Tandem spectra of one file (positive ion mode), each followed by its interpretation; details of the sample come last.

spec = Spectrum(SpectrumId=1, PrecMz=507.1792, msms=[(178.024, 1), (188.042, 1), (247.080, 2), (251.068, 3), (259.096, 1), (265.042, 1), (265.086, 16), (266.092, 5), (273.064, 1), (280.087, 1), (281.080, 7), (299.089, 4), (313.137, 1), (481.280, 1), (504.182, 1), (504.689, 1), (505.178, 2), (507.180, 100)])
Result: Ion formula probably C30H28NaO6+. This scan alone may not settle the call. Eluted at 8.4 min.
Peak assignments: 251.068 = C14H12NaO3+; 259.096 = C15H15O4+; 265.086 = C17H13O3+; 299.089 = C15H16NaO5+; 507.180 = C30H28NaO6+ precursor

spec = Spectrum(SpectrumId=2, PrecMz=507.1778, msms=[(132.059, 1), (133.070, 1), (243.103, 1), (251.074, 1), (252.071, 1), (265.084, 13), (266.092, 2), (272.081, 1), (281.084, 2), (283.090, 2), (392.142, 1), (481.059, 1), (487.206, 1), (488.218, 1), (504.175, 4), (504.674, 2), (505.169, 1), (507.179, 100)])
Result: Ion formula probably C30H28NaO6+. This scan alone may not settle the call. Eluted at 8.4 min.
Peak assignments: 243.103 = C15H15O3+; 265.084 = C15H14NaO3+; 266.092 = C15H15NaO3+•; 272.081 = C17H13NaO2+•; 507.179 = C30H28NaO6+ precursor

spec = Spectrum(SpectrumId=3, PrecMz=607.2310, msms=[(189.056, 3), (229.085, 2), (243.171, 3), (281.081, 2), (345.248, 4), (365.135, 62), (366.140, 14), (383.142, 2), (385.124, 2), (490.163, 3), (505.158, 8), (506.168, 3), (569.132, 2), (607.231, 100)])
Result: Ion formula probably C35H36NaO8+. Eluted at 8.4 min.

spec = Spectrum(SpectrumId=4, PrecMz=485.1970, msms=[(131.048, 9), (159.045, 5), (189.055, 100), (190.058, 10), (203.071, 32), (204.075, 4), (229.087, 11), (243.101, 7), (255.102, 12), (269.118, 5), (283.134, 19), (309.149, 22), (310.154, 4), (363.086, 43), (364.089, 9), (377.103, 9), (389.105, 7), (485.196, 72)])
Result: Ion C30H29O6+, likely [M+H]+ of C30H28O6; structure open. Eluted at 8.4 min.
Peak assignments: 159.045 = C10H7O2+; 189.055 = C11H9O3+; 203.071 = C12H11O3+; 255.102 = C16H15O3+; 269.118 = C17H17O3+; 283.134 = C18H19O3+; 309.149 = C20H21O3+; 363.086 = C21H15O6+; 377.103 = C22H17O6+; 485.196 = C30H29O6+ precursor

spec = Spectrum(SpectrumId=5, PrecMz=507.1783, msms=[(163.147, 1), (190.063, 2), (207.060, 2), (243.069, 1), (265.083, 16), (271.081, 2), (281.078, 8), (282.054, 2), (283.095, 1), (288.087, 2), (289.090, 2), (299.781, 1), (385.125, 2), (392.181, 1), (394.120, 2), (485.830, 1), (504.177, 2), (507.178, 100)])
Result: Ion formula probably C30H28NaO6+. This scan alone may not settle the call. Eluted at 8.5 min.

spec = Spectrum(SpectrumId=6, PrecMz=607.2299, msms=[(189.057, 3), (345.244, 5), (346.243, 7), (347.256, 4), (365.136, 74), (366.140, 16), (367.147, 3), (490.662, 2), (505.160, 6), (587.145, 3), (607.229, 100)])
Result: Ion formula probably C35H36NaO8+. Eluted at 8.5 min.
Peak assignments: 365.136 = C20H22NaO5+; 607.229 = C35H36NaO8+ precursor

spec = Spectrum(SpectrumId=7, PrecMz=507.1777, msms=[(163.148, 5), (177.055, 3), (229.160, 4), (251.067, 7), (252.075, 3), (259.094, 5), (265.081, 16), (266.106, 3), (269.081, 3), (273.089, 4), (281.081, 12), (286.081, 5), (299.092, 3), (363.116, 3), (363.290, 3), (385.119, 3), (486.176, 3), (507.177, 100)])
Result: Ion formula probably C30H28NaO6+. This scan alone may not settle the call. Eluted at 8.5 min.

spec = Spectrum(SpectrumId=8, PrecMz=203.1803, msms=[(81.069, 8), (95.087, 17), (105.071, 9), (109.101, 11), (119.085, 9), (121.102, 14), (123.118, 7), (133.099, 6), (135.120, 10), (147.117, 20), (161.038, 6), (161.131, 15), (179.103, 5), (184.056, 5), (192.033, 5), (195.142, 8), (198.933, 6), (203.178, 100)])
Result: Mass differences fit C4H8 to 147.117. By mass alone: 147.117 C11H15+, 109.101 C8H13+. Eluted at 8.5 min.

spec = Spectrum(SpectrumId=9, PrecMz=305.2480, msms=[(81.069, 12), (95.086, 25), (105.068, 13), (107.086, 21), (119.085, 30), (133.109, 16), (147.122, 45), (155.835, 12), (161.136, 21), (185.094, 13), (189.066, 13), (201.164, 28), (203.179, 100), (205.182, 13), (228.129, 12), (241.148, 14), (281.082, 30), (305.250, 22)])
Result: Ion formula C20H33O2+; adduct and structure open. This scan alone may not settle the call. Some main peaks are unassigned, so the spectrum may be mixed. Eluted at 8.5 min.

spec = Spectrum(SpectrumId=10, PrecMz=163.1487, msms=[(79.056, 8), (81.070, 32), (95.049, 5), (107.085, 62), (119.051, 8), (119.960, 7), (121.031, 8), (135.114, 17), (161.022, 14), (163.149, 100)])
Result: Ion formula C12H19+; adduct and structure open. This scan alone may not settle the call. Eluted at 8.6 min.
Peak assignments: 81.070 = C6H9+ (loss of C6H10); 107.085 = C8H11+ (loss of C4H8); 163.149 = C12H19+ precursor

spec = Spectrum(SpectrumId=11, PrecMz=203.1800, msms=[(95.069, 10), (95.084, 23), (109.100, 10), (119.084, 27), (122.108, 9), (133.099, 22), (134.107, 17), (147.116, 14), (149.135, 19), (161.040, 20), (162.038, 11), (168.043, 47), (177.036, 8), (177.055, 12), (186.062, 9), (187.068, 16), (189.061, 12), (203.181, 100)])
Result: Ion formula C15H23+; adduct and structure open. This scan alone may not settle the call. Eluted at 8.6 min.

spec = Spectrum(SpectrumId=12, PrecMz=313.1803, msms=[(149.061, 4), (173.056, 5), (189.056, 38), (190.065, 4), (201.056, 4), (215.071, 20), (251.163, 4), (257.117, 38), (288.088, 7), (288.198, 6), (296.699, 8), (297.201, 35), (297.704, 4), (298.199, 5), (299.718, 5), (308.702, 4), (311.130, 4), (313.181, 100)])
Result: Ion formula C20H25O3+; adduct and structure open. This scan alone may not settle the call. Eluted at 8.6 min.

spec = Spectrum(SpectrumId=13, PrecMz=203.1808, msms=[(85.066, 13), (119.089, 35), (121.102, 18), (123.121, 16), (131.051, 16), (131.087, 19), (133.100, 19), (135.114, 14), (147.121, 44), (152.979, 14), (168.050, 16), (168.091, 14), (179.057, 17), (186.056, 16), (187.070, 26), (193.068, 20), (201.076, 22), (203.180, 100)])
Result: By mass alone: 121.102 C9H13+. Eluted at 8.6 min.

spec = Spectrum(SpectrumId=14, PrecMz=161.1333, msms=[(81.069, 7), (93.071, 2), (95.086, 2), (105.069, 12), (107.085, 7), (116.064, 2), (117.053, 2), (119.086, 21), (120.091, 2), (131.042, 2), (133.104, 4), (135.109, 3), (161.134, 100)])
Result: Ion formula C12H17+; adduct and structure open. This scan alone may not settle the call. Eluted at 8.7 min.
Peak assignments: 81.069 = C6H9+ (loss of C6H8); 95.086 = C7H11+ (loss of C5H6); 107.085 = C8H11+ (loss of C4H6); 119.086 = C9H11+ (loss of C3H6); 161.134 = C12H17+ precursor

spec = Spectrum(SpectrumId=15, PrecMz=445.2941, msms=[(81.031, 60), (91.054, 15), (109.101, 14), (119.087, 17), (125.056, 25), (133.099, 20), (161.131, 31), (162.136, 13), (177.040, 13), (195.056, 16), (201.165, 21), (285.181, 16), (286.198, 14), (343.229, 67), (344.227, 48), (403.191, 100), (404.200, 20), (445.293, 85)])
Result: Ion formula probably C25H42NaO5+. Eluted at 8.7 min.

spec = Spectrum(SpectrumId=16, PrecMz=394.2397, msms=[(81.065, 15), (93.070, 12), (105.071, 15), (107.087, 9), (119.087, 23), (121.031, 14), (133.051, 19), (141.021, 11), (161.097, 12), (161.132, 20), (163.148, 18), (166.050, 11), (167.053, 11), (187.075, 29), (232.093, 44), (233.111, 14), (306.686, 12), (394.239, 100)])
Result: By mass alone: 163.148 C12H19+, 93.070 C7H9+. Eluted at 8.7 min.

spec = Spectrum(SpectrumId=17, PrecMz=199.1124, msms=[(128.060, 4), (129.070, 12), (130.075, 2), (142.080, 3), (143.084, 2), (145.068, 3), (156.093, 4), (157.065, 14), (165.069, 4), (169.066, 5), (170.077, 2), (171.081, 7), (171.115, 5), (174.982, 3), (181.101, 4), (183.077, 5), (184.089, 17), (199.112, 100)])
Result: Ion formula C14H15O+; adduct and structure open. This scan alone may not settle the call. Eluted at 8.7 min.
Peak assignments: 129.070 = C10H9+ (loss of C4H6O); 156.093 = C12H12+•; 157.065 = C11H9O+ (loss of C3H6); 169.066 = C12H9O+ (loss of C2H6); 171.081 = C12H11O+ (loss of C2H4); 181.101 = C14H13+ (loss of H2O); 184.089 = C13H12O+•; 199.112 = C14H15O+ precursor

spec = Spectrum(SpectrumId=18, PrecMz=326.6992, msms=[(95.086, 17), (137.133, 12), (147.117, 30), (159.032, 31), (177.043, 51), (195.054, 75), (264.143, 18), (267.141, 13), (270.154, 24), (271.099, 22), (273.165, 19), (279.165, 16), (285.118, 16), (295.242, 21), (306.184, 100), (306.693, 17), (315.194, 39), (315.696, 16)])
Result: Mass differences fit HF to 306.693. By mass alone: 95.086 C7H11+. Eluted at 8.7 min.

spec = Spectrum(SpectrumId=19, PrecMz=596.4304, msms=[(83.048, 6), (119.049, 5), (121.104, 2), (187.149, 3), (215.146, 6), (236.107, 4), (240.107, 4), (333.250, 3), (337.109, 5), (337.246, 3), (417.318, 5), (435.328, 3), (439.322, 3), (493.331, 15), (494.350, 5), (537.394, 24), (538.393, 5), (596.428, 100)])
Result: Not annotated. Eluted at 8.7 min.

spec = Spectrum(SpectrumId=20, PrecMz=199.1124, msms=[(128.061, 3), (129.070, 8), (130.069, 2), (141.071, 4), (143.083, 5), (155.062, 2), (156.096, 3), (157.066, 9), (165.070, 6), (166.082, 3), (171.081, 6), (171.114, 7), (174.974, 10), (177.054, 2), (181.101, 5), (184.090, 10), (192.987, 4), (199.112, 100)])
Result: Ion formula C14H15O+; adduct and structure open. This scan alone may not settle the call. Eluted at 8.7 min.

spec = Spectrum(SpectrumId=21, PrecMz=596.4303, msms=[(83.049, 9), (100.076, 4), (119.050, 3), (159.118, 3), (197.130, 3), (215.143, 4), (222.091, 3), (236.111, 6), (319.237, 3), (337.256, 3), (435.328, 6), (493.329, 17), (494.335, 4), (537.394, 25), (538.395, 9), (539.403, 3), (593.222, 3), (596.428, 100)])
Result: By mass alone: 100.076 C5H10NO+. Eluted at 8.7 min.

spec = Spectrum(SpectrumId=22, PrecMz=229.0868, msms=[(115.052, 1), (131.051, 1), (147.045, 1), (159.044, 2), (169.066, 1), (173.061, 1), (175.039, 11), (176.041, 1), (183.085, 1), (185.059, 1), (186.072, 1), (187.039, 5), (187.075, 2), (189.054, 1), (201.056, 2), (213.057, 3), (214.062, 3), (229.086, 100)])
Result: Ion C14H13O3+, likely [M+H]+ of C14H12O3; structure open. This scan alone may not settle the call. Eluted at 8.7 min.
Peak assignments: 147.045 = C9H7O2+ (loss of C5H6O); 159.044 = C10H7O2+ (loss of C4H6O); 175.039 = C10H7O3+ (loss of C4H6); 185.059 = C12H9O2+ (loss of C2H4O); 187.039 = C11H7O3+ (loss of C3H6); 187.075 = C12H11O2+ (loss of C2H2O); 214.062 = C13H10O3+•; 229.086 = C14H13O3+ precursor
Ranked candidates for C14H12O3 [M+H]+: Seselin, CC1(C)C=Cc2c(ccc3ccc(=O)oc23)O1 8%; angenomalin, C=C(C)C1Cc2c(ccc3ccc(=O)oc23)O1 7%; something else 85%

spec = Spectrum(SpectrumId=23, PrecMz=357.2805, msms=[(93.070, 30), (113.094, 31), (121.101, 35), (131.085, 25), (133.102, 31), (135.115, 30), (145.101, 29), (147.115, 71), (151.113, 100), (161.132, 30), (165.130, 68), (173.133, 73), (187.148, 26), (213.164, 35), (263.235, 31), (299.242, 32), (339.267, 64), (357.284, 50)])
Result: By mass alone: 173.133 C13H17+, 161.132 C12H17+, 133.102 C10H13+, 93.070 C7H9+. Eluted at 8.7 min.

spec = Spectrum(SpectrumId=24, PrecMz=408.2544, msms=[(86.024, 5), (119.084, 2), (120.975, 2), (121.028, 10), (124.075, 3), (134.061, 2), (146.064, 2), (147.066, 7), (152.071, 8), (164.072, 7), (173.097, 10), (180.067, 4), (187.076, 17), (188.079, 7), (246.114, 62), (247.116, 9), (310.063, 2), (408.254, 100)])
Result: Ranked ion formulas (unconfirmed): C26H34NO3+, score 0.67. Top candidate: [M+H]+ of C26H33NO3. If C26H34NO3+: fragment formulas: 246.114 C14H16NO3+, 187.076 C12H11O2+, 173.097 C12H13O+, 164.072 C9H10NO2+, 152.071 C8H10NO2+, 124.075 C7H10NO+, 121.028 C7H5O2+, 86.024 C3H4NO2+. Eluted at 8.7 min.

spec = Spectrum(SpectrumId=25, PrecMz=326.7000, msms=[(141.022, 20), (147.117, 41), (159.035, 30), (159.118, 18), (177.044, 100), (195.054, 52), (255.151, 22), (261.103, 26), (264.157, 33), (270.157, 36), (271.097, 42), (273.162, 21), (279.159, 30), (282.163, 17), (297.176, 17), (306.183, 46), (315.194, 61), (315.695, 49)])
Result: Unassigned. Eluted at 8.7 min.

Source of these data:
Species: Citrus sinensis
MS platform: maXis 4G
Preparation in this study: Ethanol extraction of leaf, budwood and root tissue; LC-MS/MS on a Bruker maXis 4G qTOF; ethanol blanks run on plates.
Sample: disease rating: 2; strain: Parson Brown scion; genotype: rootstock Sour Orange; extract: ethanol; health: Survivor; material: Roots; setting: orchard grove
Project: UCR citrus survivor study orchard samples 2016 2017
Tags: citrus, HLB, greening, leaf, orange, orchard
